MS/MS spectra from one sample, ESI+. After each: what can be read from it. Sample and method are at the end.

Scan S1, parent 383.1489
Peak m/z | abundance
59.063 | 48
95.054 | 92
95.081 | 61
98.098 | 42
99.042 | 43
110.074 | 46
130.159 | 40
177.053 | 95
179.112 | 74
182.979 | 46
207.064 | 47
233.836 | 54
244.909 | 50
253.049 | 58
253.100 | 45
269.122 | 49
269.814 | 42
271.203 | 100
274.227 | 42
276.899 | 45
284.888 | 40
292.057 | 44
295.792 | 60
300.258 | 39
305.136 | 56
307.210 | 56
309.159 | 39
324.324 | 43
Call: Tentative composition C22H23O6+. Elutes at 27.5 min.

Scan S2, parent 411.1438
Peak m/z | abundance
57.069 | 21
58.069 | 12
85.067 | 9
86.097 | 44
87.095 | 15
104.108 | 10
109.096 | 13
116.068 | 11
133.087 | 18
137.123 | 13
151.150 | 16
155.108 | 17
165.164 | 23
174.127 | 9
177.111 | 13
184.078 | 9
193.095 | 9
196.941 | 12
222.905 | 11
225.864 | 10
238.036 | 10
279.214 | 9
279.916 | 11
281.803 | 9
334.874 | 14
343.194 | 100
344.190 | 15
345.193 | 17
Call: Low-mass fragments fit 174.127 C12H16N+, 165.164 C12H21+, 57.069 C4H9+. Elutes at 27.1 min.

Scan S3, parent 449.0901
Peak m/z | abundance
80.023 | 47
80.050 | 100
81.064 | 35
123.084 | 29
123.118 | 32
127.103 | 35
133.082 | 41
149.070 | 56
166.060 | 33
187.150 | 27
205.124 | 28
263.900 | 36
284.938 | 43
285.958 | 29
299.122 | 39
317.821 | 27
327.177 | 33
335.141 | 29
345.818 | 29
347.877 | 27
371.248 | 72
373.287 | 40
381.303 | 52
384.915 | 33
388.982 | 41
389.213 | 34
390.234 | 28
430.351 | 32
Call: Low-mass fragments fit 123.118 C9H15+, 80.050 C5H6N+, 80.023 C3H2N3+. Elutes at 27.6 min.

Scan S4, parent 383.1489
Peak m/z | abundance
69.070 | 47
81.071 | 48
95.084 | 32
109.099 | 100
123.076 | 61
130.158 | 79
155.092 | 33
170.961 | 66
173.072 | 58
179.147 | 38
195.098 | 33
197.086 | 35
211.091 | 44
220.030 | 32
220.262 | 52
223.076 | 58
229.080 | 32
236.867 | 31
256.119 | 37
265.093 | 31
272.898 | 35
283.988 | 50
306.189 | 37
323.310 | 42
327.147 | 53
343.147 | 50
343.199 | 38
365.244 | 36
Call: Low-mass fragments fit 130.158 C8H20N+, 95.084 C7H11+, 69.070 C5H9+. Elutes at 27.7 min.

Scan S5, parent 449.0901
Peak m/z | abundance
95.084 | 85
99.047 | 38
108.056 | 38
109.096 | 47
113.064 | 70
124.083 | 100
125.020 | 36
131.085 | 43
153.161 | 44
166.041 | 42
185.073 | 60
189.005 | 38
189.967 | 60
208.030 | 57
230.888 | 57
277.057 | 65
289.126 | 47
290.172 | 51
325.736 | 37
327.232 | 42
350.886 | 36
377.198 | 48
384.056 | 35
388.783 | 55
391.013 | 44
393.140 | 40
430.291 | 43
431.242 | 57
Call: Low-mass fragments fit 131.085 C10H11+. Elutes at 27.2 min.

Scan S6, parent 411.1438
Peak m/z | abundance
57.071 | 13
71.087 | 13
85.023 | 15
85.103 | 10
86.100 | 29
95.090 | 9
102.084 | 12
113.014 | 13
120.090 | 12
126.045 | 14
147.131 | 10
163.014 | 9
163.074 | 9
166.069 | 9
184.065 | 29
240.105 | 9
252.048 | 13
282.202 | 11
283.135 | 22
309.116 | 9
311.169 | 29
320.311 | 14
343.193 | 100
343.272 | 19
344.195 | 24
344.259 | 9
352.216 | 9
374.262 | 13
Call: Low-mass fragments fit 57.071 C4H9+. Elutes at 27.6 min.

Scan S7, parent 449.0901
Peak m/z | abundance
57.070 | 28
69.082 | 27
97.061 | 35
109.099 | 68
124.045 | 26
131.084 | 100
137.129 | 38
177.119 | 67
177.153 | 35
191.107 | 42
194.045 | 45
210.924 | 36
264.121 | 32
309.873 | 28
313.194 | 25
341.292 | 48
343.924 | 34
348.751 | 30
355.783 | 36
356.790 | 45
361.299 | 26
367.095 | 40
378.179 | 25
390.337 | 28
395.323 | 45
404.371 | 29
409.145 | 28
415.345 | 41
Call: Low-mass fragments fit 57.070 C4H9+. Elutes at 27.5 min.

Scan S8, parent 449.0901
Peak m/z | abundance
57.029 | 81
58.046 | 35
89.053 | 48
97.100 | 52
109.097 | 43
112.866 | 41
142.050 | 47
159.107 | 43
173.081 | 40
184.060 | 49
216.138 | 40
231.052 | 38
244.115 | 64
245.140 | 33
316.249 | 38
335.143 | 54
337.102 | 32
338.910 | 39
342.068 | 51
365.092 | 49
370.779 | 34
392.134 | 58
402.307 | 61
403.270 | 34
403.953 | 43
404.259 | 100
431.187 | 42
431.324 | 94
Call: Low-mass fragments fit 142.050 C6H8NO3+, 97.100 C7H13+. Elutes at 27.3 min.

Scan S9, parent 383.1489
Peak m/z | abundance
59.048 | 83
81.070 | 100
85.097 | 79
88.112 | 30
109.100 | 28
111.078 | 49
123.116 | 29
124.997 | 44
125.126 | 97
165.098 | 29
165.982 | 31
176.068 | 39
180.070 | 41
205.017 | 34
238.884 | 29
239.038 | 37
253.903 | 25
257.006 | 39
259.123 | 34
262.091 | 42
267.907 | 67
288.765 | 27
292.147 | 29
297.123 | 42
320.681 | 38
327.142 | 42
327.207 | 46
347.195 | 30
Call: Neutral losses: C8H13NO5 to 180.070. Low-mass fragments fit 123.116 C9H15+, 88.112 C5H14N+, 81.070 C6H9+, 59.048 C3H7O+. Elutes at 27.4 min.

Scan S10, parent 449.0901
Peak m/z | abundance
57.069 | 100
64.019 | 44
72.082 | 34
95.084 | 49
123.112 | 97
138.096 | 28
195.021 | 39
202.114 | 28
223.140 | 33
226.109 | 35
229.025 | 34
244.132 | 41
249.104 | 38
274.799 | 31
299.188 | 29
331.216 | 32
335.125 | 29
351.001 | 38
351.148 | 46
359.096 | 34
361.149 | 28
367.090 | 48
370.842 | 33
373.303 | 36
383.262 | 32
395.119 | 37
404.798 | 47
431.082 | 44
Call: Low-mass fragments fit 64.019 C4H2N+, 57.069 C4H9+. Elutes at 28.2 min.

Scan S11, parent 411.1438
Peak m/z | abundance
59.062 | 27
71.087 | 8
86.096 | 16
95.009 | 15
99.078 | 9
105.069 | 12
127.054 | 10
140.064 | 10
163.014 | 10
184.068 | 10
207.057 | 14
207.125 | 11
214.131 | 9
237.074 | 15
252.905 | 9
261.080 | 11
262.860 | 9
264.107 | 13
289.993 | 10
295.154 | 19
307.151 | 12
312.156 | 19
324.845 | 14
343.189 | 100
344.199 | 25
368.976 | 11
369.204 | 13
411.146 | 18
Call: Low-mass fragments fit 127.054 C10H7+, 105.069 C8H9+, 86.096 C5H12N+. Commonly read as 86.096 (leucine or isoleucine immonium), though other structures fit. Elutes at 27.5 min.

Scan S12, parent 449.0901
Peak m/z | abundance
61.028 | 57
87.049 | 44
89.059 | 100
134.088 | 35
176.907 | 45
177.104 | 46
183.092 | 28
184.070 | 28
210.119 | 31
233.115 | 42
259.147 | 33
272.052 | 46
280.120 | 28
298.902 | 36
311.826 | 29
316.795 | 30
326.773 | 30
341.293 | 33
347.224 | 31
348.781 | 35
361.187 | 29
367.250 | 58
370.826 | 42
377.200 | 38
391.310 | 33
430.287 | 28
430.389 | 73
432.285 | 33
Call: Low-mass fragments fit 89.059 C4H9O2+, 61.028 C2H5O2+. Commonly read as 89.059 (polyethylene glycol unit), though other structures fit. Elutes at 28.1 min.

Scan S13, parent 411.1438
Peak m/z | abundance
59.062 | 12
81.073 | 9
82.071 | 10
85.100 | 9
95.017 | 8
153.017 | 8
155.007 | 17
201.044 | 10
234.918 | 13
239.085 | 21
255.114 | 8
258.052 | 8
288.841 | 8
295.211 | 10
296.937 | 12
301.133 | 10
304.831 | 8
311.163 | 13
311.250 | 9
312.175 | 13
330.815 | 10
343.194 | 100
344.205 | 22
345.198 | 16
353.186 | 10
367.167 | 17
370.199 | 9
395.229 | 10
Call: Low-mass fragments fit 85.100 C6H13+. Elutes at 27.5 min.

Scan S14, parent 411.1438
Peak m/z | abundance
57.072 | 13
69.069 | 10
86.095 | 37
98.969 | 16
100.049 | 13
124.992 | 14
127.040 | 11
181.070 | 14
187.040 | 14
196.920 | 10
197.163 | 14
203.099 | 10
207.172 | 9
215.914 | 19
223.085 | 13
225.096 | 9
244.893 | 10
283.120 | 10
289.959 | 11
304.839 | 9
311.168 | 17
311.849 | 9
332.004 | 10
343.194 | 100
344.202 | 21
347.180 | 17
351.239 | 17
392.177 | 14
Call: Low-mass fragments fit 100.049 C3H6N3O+, 86.095 C5H12N+. Commonly read as 86.095 (leucine or isoleucine immonium), though other structures fit. Elutes at 27.2 min.

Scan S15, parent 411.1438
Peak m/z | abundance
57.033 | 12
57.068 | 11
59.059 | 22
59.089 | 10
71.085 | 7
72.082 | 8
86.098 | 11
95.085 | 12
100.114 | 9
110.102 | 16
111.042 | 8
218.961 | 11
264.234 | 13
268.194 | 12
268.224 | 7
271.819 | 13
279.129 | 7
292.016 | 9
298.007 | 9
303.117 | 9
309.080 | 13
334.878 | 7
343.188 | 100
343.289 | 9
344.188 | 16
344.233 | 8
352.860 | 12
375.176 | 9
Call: Low-mass fragments fit 95.085 C7H11+, 71.085 C5H11+, 57.033 C3H5O+. Elutes at 28.2 min.

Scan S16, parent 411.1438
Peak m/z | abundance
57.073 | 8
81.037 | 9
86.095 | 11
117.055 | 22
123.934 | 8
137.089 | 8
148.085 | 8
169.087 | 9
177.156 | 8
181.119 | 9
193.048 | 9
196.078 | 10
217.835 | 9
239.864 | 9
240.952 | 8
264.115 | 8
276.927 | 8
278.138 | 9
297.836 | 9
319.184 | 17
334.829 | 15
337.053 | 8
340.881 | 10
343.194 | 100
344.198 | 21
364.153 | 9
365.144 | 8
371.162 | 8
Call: Low-mass fragments fit 117.055 C5H9O3+, 86.095 C5H12N+. Elutes at 27.4 min.

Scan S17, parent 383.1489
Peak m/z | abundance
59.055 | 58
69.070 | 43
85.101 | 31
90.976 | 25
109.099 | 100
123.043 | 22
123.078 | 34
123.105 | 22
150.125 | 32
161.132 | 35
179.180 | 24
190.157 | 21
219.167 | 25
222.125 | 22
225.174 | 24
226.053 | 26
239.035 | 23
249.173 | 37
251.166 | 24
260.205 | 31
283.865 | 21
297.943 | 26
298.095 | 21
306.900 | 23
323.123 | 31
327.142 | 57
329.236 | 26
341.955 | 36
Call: Low-mass fragments fit 161.132 C12H17+, 85.101 C6H13+, 69.070 C5H9+. Elutes at 27.1 min.

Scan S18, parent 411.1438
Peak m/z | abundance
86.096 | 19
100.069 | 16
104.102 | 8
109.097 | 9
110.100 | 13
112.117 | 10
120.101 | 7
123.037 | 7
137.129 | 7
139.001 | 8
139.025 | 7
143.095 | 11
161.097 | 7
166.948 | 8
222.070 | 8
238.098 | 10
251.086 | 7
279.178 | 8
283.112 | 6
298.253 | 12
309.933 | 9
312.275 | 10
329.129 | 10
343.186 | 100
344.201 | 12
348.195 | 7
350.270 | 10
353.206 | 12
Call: Low-mass fragments fit 120.101 C5H14NO2+, 86.096 C5H12N+. Commonly read as 86.096 (leucine or isoleucine immonium), though other structures fit. Elutes at 28.0 min.

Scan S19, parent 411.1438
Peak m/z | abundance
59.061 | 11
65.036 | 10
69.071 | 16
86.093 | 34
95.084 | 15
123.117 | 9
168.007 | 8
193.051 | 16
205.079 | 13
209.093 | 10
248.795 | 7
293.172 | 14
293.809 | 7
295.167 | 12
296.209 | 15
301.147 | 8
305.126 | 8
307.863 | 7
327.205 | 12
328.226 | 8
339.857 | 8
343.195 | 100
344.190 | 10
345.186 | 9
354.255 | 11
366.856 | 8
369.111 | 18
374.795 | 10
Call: Low-mass fragments fit 123.117 C9H15+, 69.071 C5H9+, 59.061 C2H7N2+. Elutes at 27.8 min.

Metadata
Organism or sample type: Homo sapiens
Acquired on: 6520 Quadrupole Time-of-Flight LC/MS
Study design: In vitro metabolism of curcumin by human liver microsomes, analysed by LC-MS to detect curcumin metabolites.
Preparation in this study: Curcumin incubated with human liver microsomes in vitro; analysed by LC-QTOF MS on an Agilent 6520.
Treatment: curcumin
Setting: in vitro incubation
Material: human liver microsomes
Dataset: curcumin metabolite by human liver microsomes in vitro
Tags: curcumin, metabolite
